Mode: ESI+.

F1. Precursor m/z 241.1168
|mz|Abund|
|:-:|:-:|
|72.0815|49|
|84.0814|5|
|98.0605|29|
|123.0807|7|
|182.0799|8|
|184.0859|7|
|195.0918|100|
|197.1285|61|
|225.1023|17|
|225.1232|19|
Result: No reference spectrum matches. No formula scored well. Neutral losses: CO2 to 197.1285. Low-mass fragments fit 123.0807 C8H11O+, 98.0605 C5H8NO+. Observed at 477 s.

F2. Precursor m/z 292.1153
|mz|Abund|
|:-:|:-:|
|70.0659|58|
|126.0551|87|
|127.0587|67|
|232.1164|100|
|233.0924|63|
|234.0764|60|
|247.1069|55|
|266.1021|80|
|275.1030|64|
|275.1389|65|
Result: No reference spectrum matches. No formula scored well. Low-mass fragments fit 126.0551 C6H8NO2+. Observed at 485 s.

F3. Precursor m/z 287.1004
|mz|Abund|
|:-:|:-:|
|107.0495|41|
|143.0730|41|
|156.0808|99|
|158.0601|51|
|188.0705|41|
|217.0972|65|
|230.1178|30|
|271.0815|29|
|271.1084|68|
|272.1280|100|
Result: Composition C13H16N2NaO4+; not identified further. This ion alone may not settle the call. (p = 0.92). Observed at 497 s.
Fragment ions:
107.0495: C7H7O+
143.0730: C10H9N+•
156.0808: C11H10N+
158.0601: C10H8NO+
188.0705: C11H10NO2+ (loss of C2H6NNaO2)
217.0972: C12H13N2O2+ (loss of CH3NaO2)
271.0815: C13H14NNaO4+•

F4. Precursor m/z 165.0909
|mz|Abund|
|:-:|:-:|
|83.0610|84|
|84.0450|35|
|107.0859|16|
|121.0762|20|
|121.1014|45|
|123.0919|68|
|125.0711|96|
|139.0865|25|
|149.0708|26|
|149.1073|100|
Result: Ion C10H13O2+, likely [M+H]+ of C10H12O2; structure open. Much of the strong signal is not assigned to this ion. Observed at 495 s.

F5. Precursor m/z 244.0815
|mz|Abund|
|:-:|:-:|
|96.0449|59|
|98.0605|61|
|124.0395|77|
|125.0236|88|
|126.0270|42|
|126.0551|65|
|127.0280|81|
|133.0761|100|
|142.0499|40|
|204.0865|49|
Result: Best ion formula, uncertain: C10H14NO6+. (p = 0.65). Observed at 477 s.
Fragment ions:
96.0449: C5H6NO+
98.0605: C5H8NO+
124.0395: C6H6NO2+
125.0236: C6H5O3+
126.0551: C6H8NO2+
142.0499: C6H8NO3+

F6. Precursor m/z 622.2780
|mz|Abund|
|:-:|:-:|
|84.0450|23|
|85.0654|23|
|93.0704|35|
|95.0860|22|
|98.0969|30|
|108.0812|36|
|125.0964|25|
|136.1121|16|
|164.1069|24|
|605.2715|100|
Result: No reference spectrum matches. No formula scored well. Low-mass fragments fit 164.1069 C10H14NO+, 136.1121 C9H14N+, 125.0964 C8H13O+, 108.0812 C7H10N+, 98.0969 C6H12N+, 95.0860 C7H11+, 93.0704 C7H9+, 85.0654 C5H9O+, 84.0450 C4H6NO+. Commonly read as 84.0450 (glutamate or glutamine fragment), though other structures fit. Observed at 495 s.

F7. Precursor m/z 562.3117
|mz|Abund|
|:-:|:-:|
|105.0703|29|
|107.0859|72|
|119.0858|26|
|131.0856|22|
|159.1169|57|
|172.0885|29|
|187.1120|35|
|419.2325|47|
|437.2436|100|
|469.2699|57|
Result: [M+H]+ of C29H43N3O8; a weak lead is CNc1c(O)cc2c(O)c1CC(C)CC(OC)C(O)C(C)C=C(C)C(OC(N)=O)C(OC)C=CC=C(C)C(=O)N2 or something close to it. (p = 0.50). Observed at 497 s.
Fragment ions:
105.0703: C8H9+
107.0859: C8H11+
119.0858: C9H11+
131.0856: C10H11+
159.1169: C12H15+
172.0885: C12H12O+•
187.1120: C13H15O+
419.2325: C26H31N2O3+
437.2436: C26H33N2O4+
469.2699: C27H37N2O5+ (loss of C2H7NO3)

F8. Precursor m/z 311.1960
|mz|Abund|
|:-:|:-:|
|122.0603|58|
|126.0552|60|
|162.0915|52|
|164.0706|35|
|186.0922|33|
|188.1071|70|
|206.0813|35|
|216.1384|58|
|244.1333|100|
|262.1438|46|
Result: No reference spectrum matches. Tentative formulas, best first: C16H27N2O4+ (65% of fragment height). The first would be C16H26N2O4 as [M+H]+. If C16H27N2O4+: peaks explained: 262.1438 C15H20NO3+, 244.1333 C15H18NO2+, 216.1384 C14H18NO+, 164.0706 C9H10NO2+, 162.0915 C10H12NO+, 126.0552 C6H8NO2+, 122.0603 C7H8NO+. Observed at 490 s.

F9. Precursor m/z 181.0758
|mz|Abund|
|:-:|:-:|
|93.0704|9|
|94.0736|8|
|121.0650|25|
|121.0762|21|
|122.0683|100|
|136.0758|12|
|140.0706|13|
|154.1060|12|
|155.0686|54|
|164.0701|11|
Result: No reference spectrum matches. No formula scored well. Observed at 476 s.

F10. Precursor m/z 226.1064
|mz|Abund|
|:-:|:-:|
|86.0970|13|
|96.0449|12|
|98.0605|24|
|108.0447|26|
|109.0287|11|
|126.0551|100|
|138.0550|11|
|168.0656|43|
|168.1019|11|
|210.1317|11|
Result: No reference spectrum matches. No formula scored well. Low-mass fragments fit 168.0656 C8H10NO3+, 138.0550 C7H8NO2+, 126.0551 C6H8NO2+, 109.0287 C6H5O2+, 108.0447 C6H6NO+, 98.0605 C5H8NO+, 96.0449 C5H6NO+, 86.0970 C5H12N+. Observed at 485 s.

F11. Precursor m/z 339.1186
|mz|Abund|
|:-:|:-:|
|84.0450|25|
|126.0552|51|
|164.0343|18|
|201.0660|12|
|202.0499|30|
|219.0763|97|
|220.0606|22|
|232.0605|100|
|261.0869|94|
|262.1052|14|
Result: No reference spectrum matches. Tentative formulas, best first: C15H19N2O7+ (95% of fragment height). The first would be C15H18N2O7 as [M+H]+. If C15H19N2O7+: fragments: 261.0869 C13H13N2O4+, 232.0605 C12H10NO4+, 220.0606 C11H10NO4+, 219.0763 C11H11N2O3+, 202.0499 C11H8NO3+, 201.0660 C11H9N2O2+, 164.0343 C8H6NO3+, 126.0552 C6H8NO2+, 84.0450 C4H6NO+. Observed at 471 s.

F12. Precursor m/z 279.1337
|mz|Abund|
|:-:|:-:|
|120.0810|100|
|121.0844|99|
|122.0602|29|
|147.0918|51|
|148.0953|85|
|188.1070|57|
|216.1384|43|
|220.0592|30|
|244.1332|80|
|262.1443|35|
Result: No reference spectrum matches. No formula scored well. Neutral losses: C5H8O4 to 147.0918. Low-mass fragments fit 147.0918 C9H11N2+, 122.0602 C7H8NO+, 120.0810 C8H10N+. Commonly read as 120.0810 (phenylalanine immonium), though other structures fit. Observed at 472 s.

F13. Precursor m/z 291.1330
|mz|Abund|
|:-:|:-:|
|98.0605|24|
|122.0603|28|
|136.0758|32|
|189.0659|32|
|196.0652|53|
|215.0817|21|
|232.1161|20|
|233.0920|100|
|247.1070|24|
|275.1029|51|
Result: Ion C15H19N2O4+, likely [M+H]+ of C15H18N2O4; structure open. This scan alone may not settle the call. (p = 0.85). Observed at 482 s.
Fragment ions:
98.0605: C5H8NO+
122.0603: C7H8NO+
136.0758: C8H10NO+
189.0659: C10H9N2O2+
215.0817: C12H11N2O2+ (loss of C3H8O2)
233.0920: C12H13N2O3+ (loss of C3H6O)
275.1029: C14H15N2O4+ (loss of CH4)

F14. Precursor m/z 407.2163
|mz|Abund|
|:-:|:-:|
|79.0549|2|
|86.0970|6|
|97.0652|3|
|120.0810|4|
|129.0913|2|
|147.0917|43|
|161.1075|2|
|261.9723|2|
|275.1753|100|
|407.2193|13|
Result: Best ion formula, uncertain: C21H31N2O6+. (p = 0.51). Observed at 489 s.
Fragment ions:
86.0970: C5H12N+
147.0917: C9H11N2+
275.1753: C16H23N2O2+
407.2193: C21H31N2O6+ precursor

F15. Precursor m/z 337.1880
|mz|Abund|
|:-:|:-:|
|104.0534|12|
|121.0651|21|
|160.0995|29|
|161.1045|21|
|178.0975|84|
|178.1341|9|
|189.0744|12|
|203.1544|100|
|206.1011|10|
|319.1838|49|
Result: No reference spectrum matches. No formula scored well. Low-mass fragments fit 121.0651 C8H9O+. Observed at 482 s.

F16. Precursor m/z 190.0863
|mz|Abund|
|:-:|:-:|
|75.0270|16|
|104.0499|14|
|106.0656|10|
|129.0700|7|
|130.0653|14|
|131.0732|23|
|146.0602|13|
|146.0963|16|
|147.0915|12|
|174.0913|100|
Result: Composition C11H12NO2+; not identified further. Observed at 488 s.

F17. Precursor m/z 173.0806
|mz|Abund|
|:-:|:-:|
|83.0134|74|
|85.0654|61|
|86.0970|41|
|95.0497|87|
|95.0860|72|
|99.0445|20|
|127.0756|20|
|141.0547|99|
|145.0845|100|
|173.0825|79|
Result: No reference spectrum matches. No formula scored well. Neutral losses: CH4O to 141.0547, CH2O2 to 127.0756. Low-mass fragments fit 141.0547 C7H9O3+, 127.0756 C7H11O2+, 99.0445 C5H7O2+, 95.0860 C7H11+, 95.0497 C6H7O+, 85.0654 C5H9O+, 83.0134 C4H3O2+. Observed at 482 s.

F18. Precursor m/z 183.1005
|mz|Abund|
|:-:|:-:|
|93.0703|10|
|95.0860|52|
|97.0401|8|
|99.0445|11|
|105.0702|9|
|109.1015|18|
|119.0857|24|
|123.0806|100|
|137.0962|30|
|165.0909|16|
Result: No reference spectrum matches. No formula scored well. Neutral losses: CH2O2 to 137.0962, C2H4O2 to 123.0806, CH2O2 + H2O to 119.0857, C2H2O3 to 109.1015. Low-mass fragments fit 137.0962 C9H13O+, 123.0806 C8H11O+, 119.0857 C9H11+, 109.1015 C8H13+, 105.0702 C8H9+, 99.0445 C5H7O2+, 95.0860 C7H11+, 93.0703 C7H9+. Observed at 492 s.

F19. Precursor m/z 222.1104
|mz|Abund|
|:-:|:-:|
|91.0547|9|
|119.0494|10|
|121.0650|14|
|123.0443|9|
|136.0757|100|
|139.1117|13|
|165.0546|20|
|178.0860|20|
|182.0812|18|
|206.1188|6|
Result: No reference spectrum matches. No formula scored well. Low-mass fragments fit 139.1117 C9H15O+. Observed at 499 s.

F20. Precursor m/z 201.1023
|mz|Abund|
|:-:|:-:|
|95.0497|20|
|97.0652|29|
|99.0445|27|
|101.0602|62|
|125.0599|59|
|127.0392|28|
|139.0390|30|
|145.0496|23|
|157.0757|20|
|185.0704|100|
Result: Best ion formula, uncertain: C12H13N2O+. This ion alone may not settle the call. Much of the strong signal is not assigned to this ion. Observed at 501 s.

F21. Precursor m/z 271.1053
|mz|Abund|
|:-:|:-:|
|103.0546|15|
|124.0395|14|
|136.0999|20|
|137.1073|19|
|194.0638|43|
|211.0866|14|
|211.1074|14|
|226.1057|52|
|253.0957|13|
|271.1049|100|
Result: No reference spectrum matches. No formula scored well. Neutral losses: H2O to 253.0957. Low-mass fragments fit 137.1073 C8H13N2+, 124.0395 C6H6NO2+, 103.0546 C8H7+. Observed at 475 s.

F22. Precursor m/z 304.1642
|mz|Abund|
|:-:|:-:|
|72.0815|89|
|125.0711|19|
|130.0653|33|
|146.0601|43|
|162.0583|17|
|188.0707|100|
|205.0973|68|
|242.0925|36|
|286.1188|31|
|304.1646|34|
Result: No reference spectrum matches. No formula scored well. Low-mass fragments fit 130.0653 C9H8N+, 125.0711 C6H9N2O+. Commonly read as 130.0653 (indole methylene), though other structures fit. Observed at 477 s.

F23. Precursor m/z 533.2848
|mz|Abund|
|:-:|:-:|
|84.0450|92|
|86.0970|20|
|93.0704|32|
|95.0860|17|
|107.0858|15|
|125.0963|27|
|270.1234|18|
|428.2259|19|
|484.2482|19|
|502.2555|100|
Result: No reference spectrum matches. No formula scored well. Low-mass fragments fit 125.0963 C8H13O+, 107.0858 C8H11+, 95.0860 C7H11+, 93.0704 C7H9+, 86.0970 C5H12N+. Commonly read as 86.0970 (leucine or isoleucine immonium), though other structures fit. Observed at 501 s.

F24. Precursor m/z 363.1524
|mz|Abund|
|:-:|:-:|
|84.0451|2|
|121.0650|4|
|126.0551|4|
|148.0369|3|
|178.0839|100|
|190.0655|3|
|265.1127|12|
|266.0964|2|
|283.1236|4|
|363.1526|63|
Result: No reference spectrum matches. Tentative formulas, best first: C16H24N2NaO6+ (62% of fragment height). Observed at 494 s.

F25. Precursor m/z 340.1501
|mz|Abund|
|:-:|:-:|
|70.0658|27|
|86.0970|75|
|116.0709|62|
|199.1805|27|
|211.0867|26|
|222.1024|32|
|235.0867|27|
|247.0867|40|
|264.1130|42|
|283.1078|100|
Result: Composition C15H22N3O6+; not identified further. This ion alone may not settle the call. Observed at 475 s.

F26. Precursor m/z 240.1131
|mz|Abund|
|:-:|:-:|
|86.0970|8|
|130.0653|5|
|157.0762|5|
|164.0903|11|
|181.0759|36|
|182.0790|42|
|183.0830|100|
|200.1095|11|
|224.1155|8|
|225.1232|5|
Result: Best ion formula, uncertain: C14H14N3O+. This ion alone may not settle the call. Much of the strong signal is not assigned to this ion. Observed at 478 s.

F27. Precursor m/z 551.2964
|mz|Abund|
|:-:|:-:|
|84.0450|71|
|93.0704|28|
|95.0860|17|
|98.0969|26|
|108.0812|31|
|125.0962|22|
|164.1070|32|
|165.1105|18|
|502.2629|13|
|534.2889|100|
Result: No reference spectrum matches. No formula scored well. Low-mass fragments fit 164.1070 C10H14NO+, 125.0962 C8H13O+, 108.0812 C7H10N+, 98.0969 C6H12N+, 95.0860 C7H11+, 93.0704 C7H9+, 84.0450 C4H6NO+. Commonly read as 84.0450 (glutamate or glutamine fragment), though other structures fit. Observed at 495 s.

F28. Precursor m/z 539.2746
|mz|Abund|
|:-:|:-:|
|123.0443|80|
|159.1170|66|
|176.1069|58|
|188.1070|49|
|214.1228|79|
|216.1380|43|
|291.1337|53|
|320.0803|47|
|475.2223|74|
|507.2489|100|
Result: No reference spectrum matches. Tentative formulas, best first: C30H39N2O7+ (91% of fragment height). If C30H39N2O7+: fragments: 507.2489 C29H35N2O6+, 475.2223 C28H31N2O5+, 291.1337 C15H19N2O4+, 216.1380 C14H18NO+, 214.1228 C14H16NO+, 188.1070 C12H14NO+, 176.1069 C11H14NO+, 159.1170 C12H15+, 123.0443 C7H7O2+. Neutral losses: CH4O to 507.2489. Observed at 497 s.

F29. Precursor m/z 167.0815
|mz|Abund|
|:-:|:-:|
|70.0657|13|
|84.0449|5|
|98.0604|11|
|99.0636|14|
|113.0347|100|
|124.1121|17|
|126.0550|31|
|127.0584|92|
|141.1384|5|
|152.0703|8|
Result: Best ion formula, uncertain: C8H11N2O2+. (p = 0.84). Observed at 489 s.
Fragment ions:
70.0657: C4H8N+ (loss of C4H3NO2)
84.0449: C4H6NO+ (loss of C4H5NO)
98.0604: C5H8NO+ (loss of C3H3NO)
113.0347: C4H5N2O2+ (loss of C4H6)
126.0550: C6H8NO2+ (loss of C2H3N)

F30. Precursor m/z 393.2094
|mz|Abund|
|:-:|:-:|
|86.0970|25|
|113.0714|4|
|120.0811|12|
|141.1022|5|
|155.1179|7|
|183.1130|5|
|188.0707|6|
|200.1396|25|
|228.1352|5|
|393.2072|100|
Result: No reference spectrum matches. Tentative formulas, best first: C14H29N6O7+ (78% of fragment height). The first would be C14H28N6O7 as [M+H]+. If C14H29N6O7+: fragment formulas: 228.1352 C10H18N3O3+, 200.1396 C9H18N3O2+, 188.0707 C11H10NO2+, 183.1130 C9H15N2O2+, 155.1179 C8H15N2O+, 141.1022 C7H13N2O+, 120.0811 C8H10N+, 113.0714 C5H9N2O+, 86.0970 C5H12N+. Observed at 487 s.

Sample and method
Organism: Streptomyces sp. 11-1-2
Instrument: Q Exactive
Preparation in this study: Agar plate cultures extracted with ethyl acetate, dried, redissolved in methanol; Vanquish UHPLC, C18 column, water/acetonitrile with formic acid gradient, Q Exactive Orbitrap, mixed polarity mode.
Time: 14 days
Strain: 11-1-2
Medium: yeast extract-malt extract-starch agar
Material: agar culture ethyl acetate extract
Genotype: wild type
Project: Metabolomics of plant pathogen Streptomyces sp. 11-1-2
Accession: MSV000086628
